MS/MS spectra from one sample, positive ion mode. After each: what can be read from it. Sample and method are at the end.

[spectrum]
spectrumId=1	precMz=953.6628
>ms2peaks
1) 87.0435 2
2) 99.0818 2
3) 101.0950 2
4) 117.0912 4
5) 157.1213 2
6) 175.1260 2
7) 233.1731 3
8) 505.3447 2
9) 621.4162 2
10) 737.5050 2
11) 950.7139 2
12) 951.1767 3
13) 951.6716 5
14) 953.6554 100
Low-mass fragments fit 117.0912 C6H13O2+, 87.0435 C4H7O2+. No confident formula. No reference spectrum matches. Eluted at 543 s.

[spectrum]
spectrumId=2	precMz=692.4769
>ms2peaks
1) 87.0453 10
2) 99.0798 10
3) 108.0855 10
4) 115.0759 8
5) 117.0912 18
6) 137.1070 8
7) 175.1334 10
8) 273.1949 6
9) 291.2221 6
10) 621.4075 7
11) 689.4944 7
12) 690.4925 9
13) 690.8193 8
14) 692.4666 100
Low-mass fragments fit 137.1070 C8H13N2+, 117.0912 C6H13O2+, 115.0759 C6H11O2+. No confident formula. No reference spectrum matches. Eluted at 544 s.

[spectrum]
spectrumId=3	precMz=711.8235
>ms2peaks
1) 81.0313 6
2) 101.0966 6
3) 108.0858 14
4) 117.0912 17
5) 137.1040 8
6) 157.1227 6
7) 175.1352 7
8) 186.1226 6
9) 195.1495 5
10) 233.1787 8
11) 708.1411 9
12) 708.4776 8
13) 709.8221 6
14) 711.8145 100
Low-mass fragments fit 157.1227 C9H17O2+, 117.0912 C6H13O2+, 101.0966 C6H13O+. No confident formula. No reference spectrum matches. Eluted at 555 s.

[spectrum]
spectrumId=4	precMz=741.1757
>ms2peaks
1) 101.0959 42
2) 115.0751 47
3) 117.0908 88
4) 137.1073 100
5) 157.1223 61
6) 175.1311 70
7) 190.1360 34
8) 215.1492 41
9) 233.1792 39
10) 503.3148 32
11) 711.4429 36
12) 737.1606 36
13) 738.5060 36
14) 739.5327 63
Low-mass fragments fit 157.1223 C9H17O2+, 137.1073 C8H13N2+, 117.0908 C6H13O2+, 115.0751 C6H11O2+, 101.0959 C6H13O+. No confident formula. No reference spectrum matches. Eluted at 553 s.

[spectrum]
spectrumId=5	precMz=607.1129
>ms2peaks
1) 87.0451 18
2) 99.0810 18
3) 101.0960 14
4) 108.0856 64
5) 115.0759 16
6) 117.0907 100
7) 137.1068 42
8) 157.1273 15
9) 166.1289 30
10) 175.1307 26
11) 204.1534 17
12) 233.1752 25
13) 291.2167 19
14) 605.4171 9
Low-mass fragments fit 137.1068 C8H13N2+, 117.0907 C6H13O2+, 115.0759 C6H11O2+, 101.0960 C6H13O+. No confident formula. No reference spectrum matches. Eluted at 553 s.

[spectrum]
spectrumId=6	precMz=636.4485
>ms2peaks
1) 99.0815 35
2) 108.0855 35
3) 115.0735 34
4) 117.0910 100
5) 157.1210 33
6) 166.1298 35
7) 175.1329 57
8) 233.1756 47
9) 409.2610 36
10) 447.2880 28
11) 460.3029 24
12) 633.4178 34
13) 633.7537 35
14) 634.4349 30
Low-mass fragments fit 117.0910 C6H13O2+. No confident formula. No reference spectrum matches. Eluted at 542 s.

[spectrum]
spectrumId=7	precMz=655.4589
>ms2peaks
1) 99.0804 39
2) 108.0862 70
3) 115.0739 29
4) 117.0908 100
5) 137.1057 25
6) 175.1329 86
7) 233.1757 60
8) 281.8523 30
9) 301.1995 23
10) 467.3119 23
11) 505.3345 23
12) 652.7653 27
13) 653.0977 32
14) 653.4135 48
Low-mass fragments fit 117.0908 C6H13O2+, 99.0804 C6H11O+. No confident formula. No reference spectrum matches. Eluted at 554 s.

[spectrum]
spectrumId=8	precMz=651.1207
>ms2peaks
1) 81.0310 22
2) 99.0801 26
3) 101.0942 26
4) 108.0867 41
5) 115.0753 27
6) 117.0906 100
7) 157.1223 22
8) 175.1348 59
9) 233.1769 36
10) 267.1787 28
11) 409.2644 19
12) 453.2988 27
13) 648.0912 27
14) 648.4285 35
Low-mass fragments fit 157.1223 C9H17O2+, 115.0753 C6H11O2+, 99.0801 C6H11O+. No confident formula. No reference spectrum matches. Eluted at 541 s.

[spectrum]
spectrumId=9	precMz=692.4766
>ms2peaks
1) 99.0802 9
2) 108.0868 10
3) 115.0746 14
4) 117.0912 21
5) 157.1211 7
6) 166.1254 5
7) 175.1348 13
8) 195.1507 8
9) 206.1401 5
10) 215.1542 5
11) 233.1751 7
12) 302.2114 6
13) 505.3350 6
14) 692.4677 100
Low-mass fragments fit 117.0912 C6H13O2+, 99.0802 C6H11O+. No confident formula. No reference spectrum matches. Eluted at 546 s.

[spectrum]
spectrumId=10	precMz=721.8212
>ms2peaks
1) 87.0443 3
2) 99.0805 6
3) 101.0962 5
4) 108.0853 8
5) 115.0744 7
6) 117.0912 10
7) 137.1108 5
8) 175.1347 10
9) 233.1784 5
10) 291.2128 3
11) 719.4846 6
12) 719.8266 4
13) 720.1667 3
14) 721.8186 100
Low-mass fragments fit 117.0912 C6H13O2+, 101.0962 C6H13O+, 99.0805 C6H11O+, 87.0443 C4H7O2+. No confident formula. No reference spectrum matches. Eluted at 543 s.

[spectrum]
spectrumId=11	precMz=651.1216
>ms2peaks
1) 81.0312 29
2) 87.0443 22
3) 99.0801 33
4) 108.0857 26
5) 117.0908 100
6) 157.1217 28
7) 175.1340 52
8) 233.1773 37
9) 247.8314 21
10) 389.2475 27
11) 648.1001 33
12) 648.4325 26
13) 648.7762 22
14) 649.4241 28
Low-mass fragments fit 117.0908 C6H13O2+, 99.0801 C6H11O+, 87.0443 C4H7O2+. No confident formula. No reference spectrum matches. Eluted at 540 s.

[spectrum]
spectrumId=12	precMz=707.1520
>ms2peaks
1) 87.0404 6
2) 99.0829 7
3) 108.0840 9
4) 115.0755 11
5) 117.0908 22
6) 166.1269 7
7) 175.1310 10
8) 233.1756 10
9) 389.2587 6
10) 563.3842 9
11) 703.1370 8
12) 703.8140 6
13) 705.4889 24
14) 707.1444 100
Low-mass fragments fit 117.0908 C6H13O2+, 115.0755 C6H11O2+. No confident formula. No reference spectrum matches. Eluted at 542 s.

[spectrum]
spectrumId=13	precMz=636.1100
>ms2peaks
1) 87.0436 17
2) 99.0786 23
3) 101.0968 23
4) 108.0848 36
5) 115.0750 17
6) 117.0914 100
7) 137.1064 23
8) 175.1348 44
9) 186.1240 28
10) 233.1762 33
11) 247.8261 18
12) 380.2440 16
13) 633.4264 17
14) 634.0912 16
Low-mass fragments fit 137.1064 C8H13N2+, 117.0914 C6H13O2+, 115.0750 C6H11O2+, 87.0436 C4H7O2+. No confident formula. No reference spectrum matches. Eluted at 543 s.

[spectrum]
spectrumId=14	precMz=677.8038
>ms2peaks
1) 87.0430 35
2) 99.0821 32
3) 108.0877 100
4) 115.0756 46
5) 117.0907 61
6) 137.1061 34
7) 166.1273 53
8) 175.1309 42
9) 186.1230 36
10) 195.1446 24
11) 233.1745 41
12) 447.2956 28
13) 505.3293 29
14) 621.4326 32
Low-mass fragments fit 117.0907 C6H13O2+, 115.0756 C6H11O2+. No confident formula. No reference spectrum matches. Eluted at 547 s.

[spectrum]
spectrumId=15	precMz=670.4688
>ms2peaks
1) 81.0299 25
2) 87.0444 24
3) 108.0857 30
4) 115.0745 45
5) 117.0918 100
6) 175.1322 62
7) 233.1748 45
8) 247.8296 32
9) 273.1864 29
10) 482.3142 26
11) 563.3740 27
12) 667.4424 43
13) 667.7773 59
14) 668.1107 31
Low-mass fragments fit 87.0444 C4H7O2+. No confident formula. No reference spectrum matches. Eluted at 551 s.

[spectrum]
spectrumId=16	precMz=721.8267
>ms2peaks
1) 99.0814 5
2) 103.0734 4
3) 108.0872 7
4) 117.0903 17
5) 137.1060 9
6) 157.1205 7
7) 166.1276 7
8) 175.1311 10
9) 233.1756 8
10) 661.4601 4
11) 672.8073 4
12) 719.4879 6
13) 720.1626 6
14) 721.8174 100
No confident formula. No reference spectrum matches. Eluted at 542 s.

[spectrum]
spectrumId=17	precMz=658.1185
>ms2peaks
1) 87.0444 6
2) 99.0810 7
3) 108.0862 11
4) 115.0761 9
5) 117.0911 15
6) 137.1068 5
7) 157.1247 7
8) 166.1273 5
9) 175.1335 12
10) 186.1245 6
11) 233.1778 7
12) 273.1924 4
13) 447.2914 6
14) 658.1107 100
Low-mass fragments fit 137.1068 C8H13N2+, 117.0911 C6H13O2+, 99.0810 C6H11O+, 87.0444 C4H7O2+. No confident formula. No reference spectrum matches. Eluted at 540 s.

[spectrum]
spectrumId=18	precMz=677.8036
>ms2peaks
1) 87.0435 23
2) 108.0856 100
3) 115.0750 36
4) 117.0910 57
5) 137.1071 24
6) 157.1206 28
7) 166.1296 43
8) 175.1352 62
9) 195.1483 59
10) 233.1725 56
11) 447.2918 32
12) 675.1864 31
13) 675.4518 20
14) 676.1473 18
Low-mass fragments fit 137.1071 C8H13N2+, 117.0910 C6H13O2+, 115.0750 C6H11O2+, 87.0435 C4H7O2+. No confident formula. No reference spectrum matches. Eluted at 548 s.

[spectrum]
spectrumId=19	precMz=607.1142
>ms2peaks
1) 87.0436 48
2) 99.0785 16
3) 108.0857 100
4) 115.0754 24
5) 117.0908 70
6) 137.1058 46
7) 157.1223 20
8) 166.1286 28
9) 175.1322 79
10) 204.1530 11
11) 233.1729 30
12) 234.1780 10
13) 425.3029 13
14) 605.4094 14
Low-mass fragments fit 157.1223 C9H17O2+, 117.0908 C6H13O2+, 115.0754 C6H11O2+, 87.0436 C4H7O2+. No confident formula. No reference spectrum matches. Eluted at 552 s.

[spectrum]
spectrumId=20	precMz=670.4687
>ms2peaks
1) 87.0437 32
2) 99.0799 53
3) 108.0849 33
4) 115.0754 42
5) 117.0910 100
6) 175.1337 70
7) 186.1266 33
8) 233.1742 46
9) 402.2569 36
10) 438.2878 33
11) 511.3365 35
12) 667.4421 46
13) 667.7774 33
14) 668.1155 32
Low-mass fragments fit 117.0910 C6H13O2+, 115.0754 C6H11O2+, 87.0437 C4H7O2+. No confident formula. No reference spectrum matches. Eluted at 552 s.

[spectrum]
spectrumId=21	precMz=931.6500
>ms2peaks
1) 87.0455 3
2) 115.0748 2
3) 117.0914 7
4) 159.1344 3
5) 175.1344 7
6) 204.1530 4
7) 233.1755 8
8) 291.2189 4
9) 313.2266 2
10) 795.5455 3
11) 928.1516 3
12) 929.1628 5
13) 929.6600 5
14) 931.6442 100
Low-mass fragments fit 117.0914 C6H13O2+. No confident formula. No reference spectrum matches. Eluted at 547 s.

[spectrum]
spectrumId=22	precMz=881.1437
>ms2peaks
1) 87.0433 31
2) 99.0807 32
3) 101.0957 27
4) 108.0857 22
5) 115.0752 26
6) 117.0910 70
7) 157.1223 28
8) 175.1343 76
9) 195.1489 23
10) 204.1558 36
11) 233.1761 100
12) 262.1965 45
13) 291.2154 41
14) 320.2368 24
Low-mass fragments fit 157.1223 C9H17O2+, 117.0910 C6H13O2+, 115.0752 C6H11O2+, 99.0807 C6H11O+, 87.0433 C4H7O2+. No confident formula. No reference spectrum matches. Eluted at 540 s.

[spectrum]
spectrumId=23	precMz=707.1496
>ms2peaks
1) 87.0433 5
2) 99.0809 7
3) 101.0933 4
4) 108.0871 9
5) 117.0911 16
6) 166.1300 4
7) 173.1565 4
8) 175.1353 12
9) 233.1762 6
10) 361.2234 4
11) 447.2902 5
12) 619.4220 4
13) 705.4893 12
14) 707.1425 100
Low-mass fragments fit 117.0911 C6H13O2+, 99.0809 C6H11O+, 87.0433 C4H7O2+. No confident formula. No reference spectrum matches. Eluted at 545 s.

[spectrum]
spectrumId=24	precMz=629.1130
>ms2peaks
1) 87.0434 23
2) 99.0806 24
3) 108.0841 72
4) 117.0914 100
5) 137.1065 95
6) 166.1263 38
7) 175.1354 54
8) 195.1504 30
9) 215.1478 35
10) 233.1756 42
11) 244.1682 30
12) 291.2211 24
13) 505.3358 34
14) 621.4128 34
Low-mass fragments fit 137.1065 C8H13N2+, 117.0914 C6H13O2+, 99.0806 C6H11O+, 87.0434 C4H7O2+. No confident formula. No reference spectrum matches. Eluted at 544 s.

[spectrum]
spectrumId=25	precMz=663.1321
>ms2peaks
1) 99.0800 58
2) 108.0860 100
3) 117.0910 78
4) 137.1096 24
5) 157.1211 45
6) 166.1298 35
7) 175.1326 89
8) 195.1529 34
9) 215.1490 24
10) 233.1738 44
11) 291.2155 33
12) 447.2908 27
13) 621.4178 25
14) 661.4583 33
Low-mass fragments fit 117.0910 C6H13O2+. No confident formula. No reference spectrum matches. Eluted at 552 s.

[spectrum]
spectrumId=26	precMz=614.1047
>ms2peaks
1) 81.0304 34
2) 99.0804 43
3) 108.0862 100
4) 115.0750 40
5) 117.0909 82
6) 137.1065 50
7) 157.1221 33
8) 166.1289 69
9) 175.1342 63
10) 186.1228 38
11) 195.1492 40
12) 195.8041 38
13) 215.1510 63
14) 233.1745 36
Low-mass fragments fit 157.1221 C9H17O2+, 137.1065 C8H13N2+, 117.0909 C6H13O2+, 115.0750 C6H11O2+, 99.0804 C6H11O+. No confident formula. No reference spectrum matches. Eluted at 549 s.

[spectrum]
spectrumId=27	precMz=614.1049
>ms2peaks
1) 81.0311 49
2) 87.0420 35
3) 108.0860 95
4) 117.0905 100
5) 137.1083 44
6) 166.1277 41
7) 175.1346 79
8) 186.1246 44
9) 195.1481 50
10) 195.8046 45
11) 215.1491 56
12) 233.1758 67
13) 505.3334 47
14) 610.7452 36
No confident formula. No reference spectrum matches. Eluted at 548 s.

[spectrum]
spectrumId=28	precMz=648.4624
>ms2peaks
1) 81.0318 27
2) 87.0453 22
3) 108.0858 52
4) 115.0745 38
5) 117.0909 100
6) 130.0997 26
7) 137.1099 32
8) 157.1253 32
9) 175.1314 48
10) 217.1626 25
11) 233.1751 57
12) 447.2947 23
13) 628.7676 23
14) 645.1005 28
Low-mass fragments fit 117.0909 C6H13O2+. No confident formula. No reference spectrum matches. Eluted at 553 s.

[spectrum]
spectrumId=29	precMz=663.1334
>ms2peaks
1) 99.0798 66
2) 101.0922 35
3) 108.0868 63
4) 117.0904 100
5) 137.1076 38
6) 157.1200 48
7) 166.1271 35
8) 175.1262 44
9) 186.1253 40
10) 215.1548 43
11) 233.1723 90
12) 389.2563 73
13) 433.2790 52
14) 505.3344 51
Low-mass fragments fit 137.1076 C8H13N2+. No confident formula. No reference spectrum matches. Eluted at 550 s.
